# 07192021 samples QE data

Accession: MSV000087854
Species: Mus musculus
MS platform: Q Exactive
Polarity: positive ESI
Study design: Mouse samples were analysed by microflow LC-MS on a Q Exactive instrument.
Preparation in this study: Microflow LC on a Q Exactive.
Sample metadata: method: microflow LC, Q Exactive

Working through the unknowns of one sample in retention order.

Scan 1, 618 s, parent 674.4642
<267.1231, 100> <C14H19O5+> | <323.1857, 96> <C18H27O5+> | <163.1119, 32> <C11H15O+> | <415.1756, 25> | <433.1865, 17> <C23H29O8+> | <471.2386, 16> | <527.2988, 16> | <219.1748, 15> <C15H23O+ (*Cc1cc(C(C)(C)C)c(O)c(C(C)(C)C)c1)> | <489.2517, 13> | <149.0599, 12> <C9H9O2+> | <107.0492, 12> <C7H7O+ hydroxybenzyl> | <83.0493, 11> <C5H7O+> | <101.0599, 6> <C5H9O2+> | <545.3098, 6> <C31H45O8+> | <161.0812, 5> <C7H13O4+> | <379.2487, 4> <C22H35O5+> | <71.0495, 4> | <159.0806, 3>
Annotation: Likely CC(C)(C)c1cc(CCC(=O)OCC(CO)(CO)COC(=O)CCc2cc(C(C)(C)C)c(O)c(C(C)(C)C)c2)cc(C(C)(C)C)c1O (C39H60O8, [M+NH4]+). Class: Benzene and substituted derivatives.
Candidates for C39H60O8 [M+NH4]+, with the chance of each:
  CC(C)(C)c1cc(CCC(=O)OCC(CO)(CO)COC(=O)CCc2cc(C(C)(C)C)c(O)c(C(C)(C)C)c2)cc(C(C)(C)C)c1O (77%)
  something else (23%)

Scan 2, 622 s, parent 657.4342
<267.1231, 100> <C14H19O5+> | <323.1860, 71> <C18H27O5+> | <163.1120, 43> <C11H15O+> | <415.1762, 27> <C23H27O7+> | <59.0497, 19> <C3H7O+> | <107.0495, 16> <C7H7O+> | <149.0599, 12> <C9H9O2+> | <83.0494, 12> <C5H7O+> | <219.1753, 11> <C15H23O+> | <89.0599, 9> | <527.2999, 9> <C31H43O7+> | <471.2380, 8> <C27H35O7+> | <161.0802, 7> <C7H13O4+> | <489.2432, 5> | <57.0342, 5> <C3H5O+> | <71.0859, 5> <C5H11+> | <205.1214, 5> | <433.1839, 4> | <87.0444, 4> <C4H7O2+> | <335.7133, 4> | <117.0913, 4> | <108.0858, 3> | <71.0495, 3> | <154.8015, 3> | <116.9322, 3>
Annotation: Tentatively CC(C)(C)c1cc(CCC(=O)OCC(CO)(CO)COC(=O)CCc2cc(C(C)(C)C)c(O)c(C(C)(C)C)c2)cc(C(C)(C)C)c1O (C39H60O8, [M+H]+).
Candidates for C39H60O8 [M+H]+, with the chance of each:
  CC(C)(C)c1cc(CCC(=O)OCC(CO)(CO)COC(=O)CCc2cc(C(C)(C)C)c(O)c(C(C)(C)C)c2)cc(C(C)(C)C)c1O (60%)
  CC(C)(C)c1cc(CCC(=O)OCC(C)(COC(=O)CCc2cc(C(C)(C)C)c(O)c(C(C)(C)C)c2)C(O)O)cc(C(C)(C)C)c1O (7%)
  something else (33%)

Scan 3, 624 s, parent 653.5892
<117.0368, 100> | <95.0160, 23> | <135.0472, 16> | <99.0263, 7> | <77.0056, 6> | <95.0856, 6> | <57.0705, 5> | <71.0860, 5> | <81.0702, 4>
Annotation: Formula candidates: C41H81O3S+, score 0.22. Small ions: 95.0856 C7H11+.

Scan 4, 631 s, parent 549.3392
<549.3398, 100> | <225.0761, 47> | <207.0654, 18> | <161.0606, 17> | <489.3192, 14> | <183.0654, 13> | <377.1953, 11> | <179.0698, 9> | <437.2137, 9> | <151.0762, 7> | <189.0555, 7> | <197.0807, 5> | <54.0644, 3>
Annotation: Precursor loses C2H4O2 to 489.3192. Small ions: 151.0762 C9H11O2+.

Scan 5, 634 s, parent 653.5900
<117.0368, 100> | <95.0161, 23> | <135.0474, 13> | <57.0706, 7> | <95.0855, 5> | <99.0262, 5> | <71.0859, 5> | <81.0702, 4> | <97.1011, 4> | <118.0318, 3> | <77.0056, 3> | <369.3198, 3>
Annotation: Formula candidates: C41H81O3S+, score 0.16. Small ions: 95.0855 C7H11+, 57.0706 C4H9+.

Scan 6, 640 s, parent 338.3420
<323.3224, 100> | <69.0703, 87> <C5H9+> | <83.0858, 84> <C6H11+> | <97.1013, 72> <C7H13+> | <57.0705, 71> <C4H9+> | <305.3118, 66> | <84.0891, 60> | <98.1046, 60> | <81.0702, 52> <C6H9+> | <71.0859, 48> <C5H11+> | <95.0857, 47> <C7H11+> | <70.0736, 45> | <136.1204, 38> | <96.0889, 36> | <82.0735, 34> | <55.0548, 33> <C4H7+> | <111.1169, 32> <C8H15+> | <110.1046, 31> | <58.0738, 30> | <150.1361, 29> | <112.1202, 29> | <109.1013, 28> <C8H13+> | <122.1046, 28> | <114.0915, 27> <C6H12NO+> | <135.1169, 26> <C10H15+> | <100.0758, 25> <C5H10NO+> | <72.0893, 24> | <121.1014, 23> <C9H13+>
Annotation: Composition C22H44NO+; not identified further. Possibly formed in the source.

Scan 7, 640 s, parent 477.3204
<477.3190, 100> <C26H46NaO6+ (precursor)> | <171.0655, 36> <C8H11O4+> | <153.0547, 21> <C8H9O3+> | <365.1944, 13> <C18H30NaO6+> | <125.0601, 7> <C7H9O2+> | <71.0861, 5> <C5H11+> | <57.0704, 5> <C4H9+> | <417.2987, 5> <C24H42NaO4+> | <305.1693, 3> | <135.0441, 3> <C8H7O2+> | <298.0967, 2> | <106.8698, 2> | <61.0612, 2> | <65.9120, 2>
Annotation: Tentative composition C26H46NaO6+.

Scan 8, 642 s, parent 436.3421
<149.0236, 100> <C8H5O3+> | <71.0859, 18> <C5H11+> | <167.0343, 17> <C8H7O4+> | <57.0705, 9> <C4H9+>
Annotation: C26H46NO4+; most likely C26H42O4 as [M+NH4]+. No structure assigned.
Candidates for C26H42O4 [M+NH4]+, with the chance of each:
  Dinonyl phthalate, CCCCCCCCCOC(=O)c1ccccc1C(=O)OCCCCCCCCC (11%)
  Octyl decyl phthalate, CCCCCCCCCCOC(=O)c1ccccc1C(=O)OCCCCCCCC (5%)
  1-O-heptyl 2-O-undecyl benzene-1,2-dicarboxylate, CCCCCCCCCCCOC(=O)c1ccccc1C(=O)OCCCCCCC (4%)
  bis(2-ethylheptyl) benzene-1,2-dicarboxylate, CCCCCC(CC)COC(=O)c1ccccc1C(=O)OCC(CC)CCCCC (3%)
  something else (77%)

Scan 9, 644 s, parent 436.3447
<149.0236, 100> <C8H5O3+> | <71.0860, 17> <C5H11+> | <167.0339, 16> <C8H7O4+> | <57.0704, 10> <C4H9+>
Annotation: C26H46NO4+; most likely C26H42O4 as [M+NH4]+. No structure assigned.
Candidates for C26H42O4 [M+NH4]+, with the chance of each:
  Dinonyl phthalate, CCCCCCCCCOC(=O)c1ccccc1C(=O)OCCCCCCCCC (11%)
  Octyl decyl phthalate, CCCCCCCCCCOC(=O)c1ccccc1C(=O)OCCCCCCCC (5%)
  1-O-heptyl 2-O-undecyl benzene-1,2-dicarboxylate, CCCCCCCCCCCOC(=O)c1ccccc1C(=O)OCCCCCCC (4%)
  bis(2-ethylheptyl) benzene-1,2-dicarboxylate, CCCCCC(CC)COC(=O)c1ccccc1C(=O)OCC(CC)CCCCC (3%)
  something else (77%)

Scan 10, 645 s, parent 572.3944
<572.3931, 100> <C34H54NO6+ (precursor)> | <266.1388, 36> <C14H20NO4+> | <248.1284, 25> <C14H18NO3+> | <202.1225, 24> <C13H16NO+> | <400.2473, 16> | <512.3712, 9> | <57.0705, 8> <C4H9+> | <460.2661, 8> | <175.1124, 7> <C12H15O+> | <220.1330, 6> <C13H18NO2+> | <230.1185, 6> <C14H16NO2+> | <71.0860, 5> <C5H11+> | <288.1219, 5> | <567.5504, 4> | <174.1301, 4> | <232.1905, 4> <C12H26NO3+> | <183.0603, 3>
Annotation: Tentative composition C34H54NO6+. Another ion of the same compound would help confirm this.

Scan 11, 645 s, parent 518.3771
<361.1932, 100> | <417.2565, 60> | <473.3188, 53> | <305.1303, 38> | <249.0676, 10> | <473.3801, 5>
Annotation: Formula candidates: C31H53NO3P+, score 0.09. Precursor loses C2H7N to 473.3188.

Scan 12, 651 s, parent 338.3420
<338.3421, 100> <C22H44NO+ (precursor)> | <97.1013, 53> <C7H13+> | <83.0857, 53> <C6H11+> | <69.0703, 48> <C5H9+> | <321.3156, 37> <C22H41O+> | <57.0704, 37> <C4H9+> | <95.0856, 33> <C7H11+> | <81.0701, 33> <C6H9+> | <303.3049, 27> <C22H39+> | <135.1169, 26> <C10H15+> | <71.0859, 26> <C5H11+> | <111.1169, 25> <C8H15+> | <109.1013, 24> <C8H13+> | <121.1013, 22> <C9H13+> | <114.0914, 19> <C6H12NO+> | <55.0548, 19> <C4H7+> | <149.1326, 18> <C11H17+> | <100.0758, 17> <C5H10NO+> | <85.1013, 16> <C6H13+> | <111.0806, 14> <C7H11O+> | <97.0649, 13> <C6H9O+> | <123.1169, 13> <C9H15+> | <107.0856, 13> <C8H11+> | <128.1071, 12> <C7H14NO+> | <67.0546, 11> <C5H7+> | <163.1484, 11> <C12H19+> | <93.0700, 10> <C7H9+> | <125.0962, 10> <C8H13O+>
Annotation: C22H44NO+; most likely C22H43NO as [M+H]+. No structure assigned.

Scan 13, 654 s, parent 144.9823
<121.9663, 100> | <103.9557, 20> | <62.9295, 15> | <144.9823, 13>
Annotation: Likely inorganic or metal-containing ion.

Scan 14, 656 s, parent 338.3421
<338.3422, 100> <C22H44NO+ (precursor)> | <97.1013, 46> <C7H13+> | <83.0858, 43> <C6H11+> | <69.0703, 40> <C5H9+> | <321.3156, 34> <C22H41O+> | <95.0857, 31> <C7H11+> | <57.0704, 31> <C4H9+> | <303.3051, 25> <C22H39+> | <81.0702, 25> <C6H9+> | <71.0859, 24> <C5H11+> | <111.1170, 23> <C8H15+> | <109.1014, 22> <C8H13+> | <135.1171, 20> <C10H15+> | <121.1014, 17> <C9H13+> | <149.1327, 17> <C11H17+> | <114.0915, 15> <C6H12NO+> | <55.0548, 14> <C4H7+> | <100.0758, 14> <C5H10NO+> | <111.0806, 13> <C7H11O+> | <128.1071, 11> <C7H14NO+> | <125.0963, 11> <C8H13O+> | <163.1482, 11> <C12H19+> | <107.0857, 11> <C8H11+> | <97.0650, 11> <C6H9O+> | <85.1014, 11> <C6H13+> | <123.1171, 11> <C9H15+> | <67.0546, 9> <C5H7+> | <139.1121, 8> <C9H15O+>
Annotation: C22H44NO+; most likely C22H43NO as [M+H]+. No structure assigned. Class: Fatty Acyls.

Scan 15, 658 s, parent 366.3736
<366.3733, 100> <C24H48NO+ (precursor)> | <83.0858, 51> <C6H11+> | <97.1014, 43> <C7H13+> | <69.0703, 41> <C5H9+> | <95.0858, 33> <C7H11+> | <57.0705, 31> <C4H9+> | <349.3466, 28> <C24H45O+> | <71.0859, 26> <C5H11+> | <81.0701, 26> <C6H9+> | <331.3373, 25> <C24H43+> | <111.1170, 21> <C8H15+> | <135.1167, 20> <C10H15+> | <109.1014, 18> <C8H13+> | <121.1013, 17> <C9H13+> | <114.0915, 17> <C6H12NO+> | <128.1072, 14> <C7H14NO+> | <149.1325, 14> <C11H17+> | <55.0548, 13> <C4H7+> | <123.1169, 13> <C9H15+> | <284.2957, 13> <C18H38NO+> | <85.1014, 10> <C6H13+> | <97.0649, 10> <C6H9O+> | <107.0857, 10> <C8H11+> | <111.0808, 9> <C7H11O+> | <153.1272, 8> <C10H17O+> | <67.0547, 7> <C5H7+> | <125.0960, 7> <C8H13O+> | <125.1325, 7> <C9H17+>
Annotation: C24H48NO+; most likely C24H47NO as [M+H]+. No structure assigned.

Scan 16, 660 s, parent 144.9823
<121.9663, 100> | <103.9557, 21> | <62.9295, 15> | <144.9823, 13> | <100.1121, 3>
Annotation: Likely inorganic or metal-containing ion.

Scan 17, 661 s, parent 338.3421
<338.3420, 100> <C22H44NO+ (precursor)> | <69.0702, 62> <C5H9+> | <83.0858, 62> <C6H11+> | <97.1013, 57> <C7H13+> | <95.0856, 44> <C7H11+> | <57.0704, 43> <C4H9+> | <321.3157, 37> <C22H41O+> | <81.0701, 36> <C6H9+> | <109.1013, 32> <C8H13+> | <135.1170, 32> <C10H15+> | <111.1170, 30> <C8H15+> | <303.3044, 30> <C22H39+> | <71.0859, 29> <C5H11+> | <121.1013, 29> <C9H13+> | <149.1329, 21> <C11H17+> | <114.0915, 21> <C6H12NO+> | <55.0547, 19> <C4H7+> | <107.0854, 17> <C8H11+> | <67.0546, 17> <C5H7+> | <100.0758, 15> <C5H10NO+> | <97.0648, 15> <C6H9O+> | <111.0805, 15> <C7H11O+> | <128.1072, 14> <C7H14NO+> | <125.0963, 13> <C8H13O+> | <123.1168, 13> <C9H15+> | <93.0700, 13> <C7H9+> | <163.1483, 12> <C12H19+> | <85.1011, 11> <C6H13+>
Annotation: C22H44NO+; most likely C22H43NO as [M+H]+. No structure assigned.

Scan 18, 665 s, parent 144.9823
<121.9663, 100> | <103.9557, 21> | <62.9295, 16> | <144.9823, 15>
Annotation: Likely inorganic or metal-containing ion.

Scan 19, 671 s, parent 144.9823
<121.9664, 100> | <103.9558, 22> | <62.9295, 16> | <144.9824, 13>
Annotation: Likely inorganic or metal-containing ion.
